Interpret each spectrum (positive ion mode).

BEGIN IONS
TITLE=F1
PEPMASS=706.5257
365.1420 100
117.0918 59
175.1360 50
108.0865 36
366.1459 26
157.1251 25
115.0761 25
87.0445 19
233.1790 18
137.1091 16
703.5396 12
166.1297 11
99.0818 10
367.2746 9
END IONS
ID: Tentative composition C41H73NO6P+. Another ion of the same compound would help confirm this. RT 550 s.

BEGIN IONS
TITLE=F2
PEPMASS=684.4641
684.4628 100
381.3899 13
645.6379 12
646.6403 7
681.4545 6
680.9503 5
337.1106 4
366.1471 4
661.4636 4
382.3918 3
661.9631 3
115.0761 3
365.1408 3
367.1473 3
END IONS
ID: No annotation. RT 550 s.

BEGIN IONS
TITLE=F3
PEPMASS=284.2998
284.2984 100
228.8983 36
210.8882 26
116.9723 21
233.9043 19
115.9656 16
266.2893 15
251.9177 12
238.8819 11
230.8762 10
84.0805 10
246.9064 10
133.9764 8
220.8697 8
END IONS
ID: Reads as inorganic or metal-containing ion. RT 554 s.

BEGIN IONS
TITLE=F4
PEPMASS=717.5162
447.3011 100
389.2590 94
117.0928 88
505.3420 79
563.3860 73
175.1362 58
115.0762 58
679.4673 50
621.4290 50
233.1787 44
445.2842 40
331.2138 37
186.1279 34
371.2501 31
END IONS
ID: Low-mass fragments fit 117.0928 C6H13O2+. Candidate ion formulas, none certain: C40H69N4O7+ (score 0.10, explains 95%). RT 554 s.

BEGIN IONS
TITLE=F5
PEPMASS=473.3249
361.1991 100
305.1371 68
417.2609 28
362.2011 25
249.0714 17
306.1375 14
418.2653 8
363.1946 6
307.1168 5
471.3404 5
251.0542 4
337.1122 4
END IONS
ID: Precursor loses C4H8 to 417.2609. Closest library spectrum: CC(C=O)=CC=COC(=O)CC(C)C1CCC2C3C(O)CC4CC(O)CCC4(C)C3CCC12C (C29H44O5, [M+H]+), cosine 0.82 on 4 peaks; too weak to name it. RT 556 s.

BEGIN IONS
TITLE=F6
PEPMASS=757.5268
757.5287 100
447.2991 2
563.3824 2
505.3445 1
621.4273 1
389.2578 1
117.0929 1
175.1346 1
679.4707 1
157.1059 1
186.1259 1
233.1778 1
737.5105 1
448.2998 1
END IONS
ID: Tentative composition C42H75N2NaO6P+. Another ion of the same compound would help confirm this. RT 562 s.

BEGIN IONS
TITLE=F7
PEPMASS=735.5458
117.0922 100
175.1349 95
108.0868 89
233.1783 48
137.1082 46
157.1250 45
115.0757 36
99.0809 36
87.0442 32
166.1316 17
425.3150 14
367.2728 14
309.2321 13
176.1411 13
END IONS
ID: Tentative composition C42H76N2O6P+. A better scan would help confirm this. RT 563 s.

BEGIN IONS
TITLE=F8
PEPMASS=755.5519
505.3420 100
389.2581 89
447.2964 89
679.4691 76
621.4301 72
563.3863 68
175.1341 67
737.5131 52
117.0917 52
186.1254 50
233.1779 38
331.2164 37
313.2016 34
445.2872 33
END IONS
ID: Candidate ion formulas, none certain: C40H75N4O9+ (score 0.16, explains 100%). RT 563 s.

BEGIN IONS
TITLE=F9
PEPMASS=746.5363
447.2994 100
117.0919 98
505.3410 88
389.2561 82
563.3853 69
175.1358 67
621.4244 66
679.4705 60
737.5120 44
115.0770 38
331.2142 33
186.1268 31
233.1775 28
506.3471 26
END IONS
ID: No annotation. RT 564 s.

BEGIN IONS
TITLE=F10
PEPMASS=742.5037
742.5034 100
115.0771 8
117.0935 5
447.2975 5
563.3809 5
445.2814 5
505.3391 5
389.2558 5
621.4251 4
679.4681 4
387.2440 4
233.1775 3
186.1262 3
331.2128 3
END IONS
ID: Low-mass fragments fit 115.0771 C6H11O2+. RT 571 s.

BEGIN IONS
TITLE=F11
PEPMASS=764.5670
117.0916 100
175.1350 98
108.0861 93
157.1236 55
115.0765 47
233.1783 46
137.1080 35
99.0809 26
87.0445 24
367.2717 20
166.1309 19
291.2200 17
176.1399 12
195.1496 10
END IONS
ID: A weak lead: PC O-36:6, C44H78NO7P, [M+H]+. A better scan would help confirm this. RT 574 s.

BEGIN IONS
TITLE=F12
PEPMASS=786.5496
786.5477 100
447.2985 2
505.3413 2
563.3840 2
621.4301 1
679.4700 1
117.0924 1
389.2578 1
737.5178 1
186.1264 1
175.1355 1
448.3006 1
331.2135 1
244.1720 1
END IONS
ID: A weak lead: PC O-36:6, C44H78NO7P, [M+Na]+. Another ion of the same compound would help confirm this. RT 574 s.

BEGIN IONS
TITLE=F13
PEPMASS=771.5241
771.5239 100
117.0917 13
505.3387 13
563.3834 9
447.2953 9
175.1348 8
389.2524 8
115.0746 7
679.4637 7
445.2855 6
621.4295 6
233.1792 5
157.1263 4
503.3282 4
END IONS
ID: No confident match or formula. RT 582 s.

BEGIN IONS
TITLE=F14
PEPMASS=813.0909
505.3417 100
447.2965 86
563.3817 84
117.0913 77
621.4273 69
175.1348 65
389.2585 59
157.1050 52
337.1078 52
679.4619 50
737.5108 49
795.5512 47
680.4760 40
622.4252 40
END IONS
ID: No annotation. RT 588 s.

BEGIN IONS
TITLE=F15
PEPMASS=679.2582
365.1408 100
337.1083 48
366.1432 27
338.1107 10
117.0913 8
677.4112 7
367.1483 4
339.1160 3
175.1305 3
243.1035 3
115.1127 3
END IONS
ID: Candidate ion formulas, none certain: C33H43O15+ (score 0.35, explains 89%). RT 615 s.

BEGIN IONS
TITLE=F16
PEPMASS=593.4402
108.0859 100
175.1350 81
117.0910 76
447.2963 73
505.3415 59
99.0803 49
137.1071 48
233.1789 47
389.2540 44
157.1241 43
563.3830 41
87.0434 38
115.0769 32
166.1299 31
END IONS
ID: Low-mass fragments fit 87.0434 C4H7O2+. RT 624 s.

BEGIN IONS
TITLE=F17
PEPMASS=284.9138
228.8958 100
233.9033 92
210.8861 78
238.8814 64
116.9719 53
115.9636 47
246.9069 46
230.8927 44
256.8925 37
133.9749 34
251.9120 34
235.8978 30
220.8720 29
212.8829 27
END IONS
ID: Reads as inorganic or metal-containing ion. RT 625 s.

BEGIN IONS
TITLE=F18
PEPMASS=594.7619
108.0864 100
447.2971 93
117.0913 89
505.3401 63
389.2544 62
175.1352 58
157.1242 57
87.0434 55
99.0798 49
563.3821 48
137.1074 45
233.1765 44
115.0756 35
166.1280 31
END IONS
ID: Low-mass fragments fit 157.1242 C9H17O2+, 87.0434 C4H7O2+. RT 626 s.

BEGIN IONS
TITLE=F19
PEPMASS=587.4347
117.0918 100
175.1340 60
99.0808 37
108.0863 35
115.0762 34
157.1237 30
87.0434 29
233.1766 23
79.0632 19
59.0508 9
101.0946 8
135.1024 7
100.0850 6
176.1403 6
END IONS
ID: Low-mass fragments fit 87.0434 C4H7O2+, 59.0508 C3H7O+. RT 626 s.

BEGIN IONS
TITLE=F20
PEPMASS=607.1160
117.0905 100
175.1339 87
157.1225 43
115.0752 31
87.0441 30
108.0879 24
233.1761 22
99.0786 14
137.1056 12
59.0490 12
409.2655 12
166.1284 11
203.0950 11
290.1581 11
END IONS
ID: Low-mass fragments fit 87.0441 C4H7O2+, 59.0490 C3H7O+. RT 635 s.

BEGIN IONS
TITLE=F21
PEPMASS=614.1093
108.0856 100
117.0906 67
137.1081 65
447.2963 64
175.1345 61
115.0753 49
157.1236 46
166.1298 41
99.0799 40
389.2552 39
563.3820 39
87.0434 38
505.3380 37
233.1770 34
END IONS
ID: Low-mass fragments fit 137.1081 C8H13N2+, 87.0434 C4H7O2+. RT 636 s.

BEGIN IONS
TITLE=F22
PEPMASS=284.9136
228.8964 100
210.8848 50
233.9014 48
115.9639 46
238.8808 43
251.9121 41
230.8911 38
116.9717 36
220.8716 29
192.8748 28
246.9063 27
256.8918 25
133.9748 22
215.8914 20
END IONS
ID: Reads as inorganic or metal-containing ion. RT 656 s.

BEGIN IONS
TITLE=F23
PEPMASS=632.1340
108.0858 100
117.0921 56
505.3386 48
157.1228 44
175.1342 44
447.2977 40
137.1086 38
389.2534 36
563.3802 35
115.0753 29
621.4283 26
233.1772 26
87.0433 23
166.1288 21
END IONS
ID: Low-mass fragments fit 137.1086 C8H13N2+, 87.0433 C4H7O2+. RT 656 s.

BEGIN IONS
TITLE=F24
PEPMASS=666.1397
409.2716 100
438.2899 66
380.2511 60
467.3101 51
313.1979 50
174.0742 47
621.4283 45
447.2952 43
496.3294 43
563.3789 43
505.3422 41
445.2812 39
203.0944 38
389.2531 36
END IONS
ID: Unknown. RT 663 s.

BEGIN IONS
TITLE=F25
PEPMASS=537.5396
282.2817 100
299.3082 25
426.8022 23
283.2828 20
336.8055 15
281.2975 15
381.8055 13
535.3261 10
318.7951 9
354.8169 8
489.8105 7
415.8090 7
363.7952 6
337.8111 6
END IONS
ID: [M+H]+ of C34H68N2O2; a weak lead is N-[2-(hexadecanoylamino)ethyl]hexadecanamide, CCCCCCCCCCCCCCCC(=O)NCCNC(=O)CCCCCCCCCCCCCCC or something close to it. RT 677 s.
Possible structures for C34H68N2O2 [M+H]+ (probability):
- N-[2-(hexadecanoylamino)ethyl]hexadecanamide, CCCCCCCCCCCCCCCC(=O)NCCNC(=O)CCCCCCCCCCCCCCC 0.65
- other 0.35

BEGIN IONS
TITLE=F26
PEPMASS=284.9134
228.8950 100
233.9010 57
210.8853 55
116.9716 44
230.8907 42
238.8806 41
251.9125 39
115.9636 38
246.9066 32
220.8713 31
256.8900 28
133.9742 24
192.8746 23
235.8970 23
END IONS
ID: Reads as inorganic or metal-containing ion. RT 688 s.

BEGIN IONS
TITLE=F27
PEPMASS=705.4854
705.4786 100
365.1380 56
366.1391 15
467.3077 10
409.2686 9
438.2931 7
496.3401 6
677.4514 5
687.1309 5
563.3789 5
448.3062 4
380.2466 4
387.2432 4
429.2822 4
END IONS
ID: Candidate ion formulas, none certain: C43H65N2O6+ (score 0.10, explains 88%). RT 694 s.

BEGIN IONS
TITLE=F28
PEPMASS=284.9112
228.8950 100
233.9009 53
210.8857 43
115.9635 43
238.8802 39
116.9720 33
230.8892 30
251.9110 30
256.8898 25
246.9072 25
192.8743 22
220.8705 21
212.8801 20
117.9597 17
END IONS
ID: Reads as inorganic or metal-containing ion. RT 719 s.

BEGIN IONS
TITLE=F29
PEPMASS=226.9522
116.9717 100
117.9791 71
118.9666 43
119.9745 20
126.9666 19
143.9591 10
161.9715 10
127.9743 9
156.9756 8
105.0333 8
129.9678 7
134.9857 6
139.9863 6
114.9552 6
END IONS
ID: Reads as inorganic or metal-containing ion. RT 732 s.

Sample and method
Organism: Homo sapiens
MS platform: maXis
Preparation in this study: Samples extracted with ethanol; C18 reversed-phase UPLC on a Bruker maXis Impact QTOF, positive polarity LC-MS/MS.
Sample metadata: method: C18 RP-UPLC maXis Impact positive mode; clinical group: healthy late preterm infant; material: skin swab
